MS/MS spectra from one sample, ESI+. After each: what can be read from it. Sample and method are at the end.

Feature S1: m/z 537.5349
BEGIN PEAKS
537.535 100 "C34H69N2O2+ (precursor)"
282.280 60 "C18H36NO+"
299.307 44 "C18H39N2O+"
281.293 32 "C18H37N2+"
283.280 15
300.307 13
489.811 8
471.794 5
284.281 4
363.790 4
328.351 3
217.118 3
282.221 3
394.838 3
280.866 2
318.810 2
490.816 2
252.943 2
END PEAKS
[M+H]+ of C34H68N2O2; a weak lead is N-[2-(hexadecanoylamino)ethyl]hexadecanamide, CCCCCCCCCCCCCCCC(=O)NCCNC(=O)CCCCCCCCCCCCCCC or something close to it. Likely class: Fatty Acyls. A better scan would help confirm this. Estimated probability 0.63. Retention 5.9 min.
Candidates for C34H68N2O2 [M+H]+, with the chance of each: N-[2-(hexadecanoylamino)ethyl]hexadecanamide, CCCCCCCCCCCCCCCC(=O)NCCNC(=O)CCCCCCCCCCCCCCC, p=63% | not listed, p=37%

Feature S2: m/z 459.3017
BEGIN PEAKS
403.241 100
347.175 73 "C22H23N2O2+"
459.306 21
404.241 17
292.117 12
349.182 12
348.194 10 "C23H26NO2+"
235.043 10
291.109 10 "C18H15N2O2+"
239.113 6
347.072 6
159.021 6
405.241 6
457.233 6
317.190 5 "C23H25O+"
288.992 5
405.963 5
249.107 5
END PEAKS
Best ion formula, uncertain: C30H39N2O2+. A better scan would help confirm this. Estimated probability 0.81. Retention 6.0 min.

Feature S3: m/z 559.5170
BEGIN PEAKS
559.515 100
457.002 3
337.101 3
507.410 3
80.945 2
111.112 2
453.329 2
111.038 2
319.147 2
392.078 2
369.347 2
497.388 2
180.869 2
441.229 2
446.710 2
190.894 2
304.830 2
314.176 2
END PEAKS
Best ion formula, uncertain: C34H68N2NaO2+. This ion alone may not settle the call. Retention 6.0 min.

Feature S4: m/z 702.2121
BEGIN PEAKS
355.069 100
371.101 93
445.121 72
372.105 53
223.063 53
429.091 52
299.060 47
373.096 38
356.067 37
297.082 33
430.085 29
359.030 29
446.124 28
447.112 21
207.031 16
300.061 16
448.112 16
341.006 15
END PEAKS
Reads as siloxane background ion. Estimated probability 0.95. Retention 6.0 min.

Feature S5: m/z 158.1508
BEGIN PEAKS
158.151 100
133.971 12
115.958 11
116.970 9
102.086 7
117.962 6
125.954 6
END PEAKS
Reads as inorganic or metal-containing ion. A better scan would help confirm this. Estimated probability 0.74. Retention 6.2 min.

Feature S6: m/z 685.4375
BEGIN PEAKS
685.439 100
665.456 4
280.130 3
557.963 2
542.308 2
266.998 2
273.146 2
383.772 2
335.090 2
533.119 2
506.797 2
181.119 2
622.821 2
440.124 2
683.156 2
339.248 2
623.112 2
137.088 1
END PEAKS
Ion formula C42H63NaO4P+; adduct and structure open. This ion alone may not settle the call. Retention 6.3 min.

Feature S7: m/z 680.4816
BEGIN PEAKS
663.454 100 "C42H64O4P+ (loss of NH3)"
664.461 54
607.389 30 "C38H56O4P+ (loss of C4H11N)"
551.332 22 "C34H48O4P+"
665.465 19
495.267 13 "C30H40O4P+"
608.393 11
439.204 7 "C26H32O4P+"
552.326 7 "C33H47NO4P+"
383.143 7 "C22H24O4P+"
552.380 6
327.083 4
309.854 4
80.943 4
663.343 3
553.301 3
609.400 3
214.979 3
END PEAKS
[M+NH4]+ of C42H63O4P; best candidate, uncertain: Tris(2,4-di-tert-butylphenyl)phosphate, CC(C)(C)c1ccc(OP(=O)(Oc2ccc(C(C)(C)C)cc2C(C)(C)C)Oc2ccc(C(C)(C)C)cc2C(C)(C)C)c(C(C)(C)C)c1. Estimated probability 0.63. Retention 6.3 min.
Candidates for C42H63O4P [M+NH4]+, with the chance of each: Tris(2,4-di-tert-butylphenyl)phosphate, CC(C)(C)c1ccc(OP(=O)(Oc2ccc(C(C)(C)C)cc2C(C)(C)C)Oc2ccc(C(C)(C)C)cc2C(C)(C)C)c(C(C)(C)C)c1, p=63% | not listed, p=37%

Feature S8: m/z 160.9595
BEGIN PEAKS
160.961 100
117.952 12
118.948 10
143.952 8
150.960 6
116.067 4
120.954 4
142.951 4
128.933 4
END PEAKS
Reads as inorganic or metal-containing ion. A better scan would help confirm this. Estimated probability 0.68. Retention 6.4 min.

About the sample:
Species: Homo sapiens
MS platform: maXis
Study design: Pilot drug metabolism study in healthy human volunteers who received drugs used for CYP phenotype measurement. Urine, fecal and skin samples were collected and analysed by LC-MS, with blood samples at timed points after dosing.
This injection: run type: standard
Title: DrugMetabolism
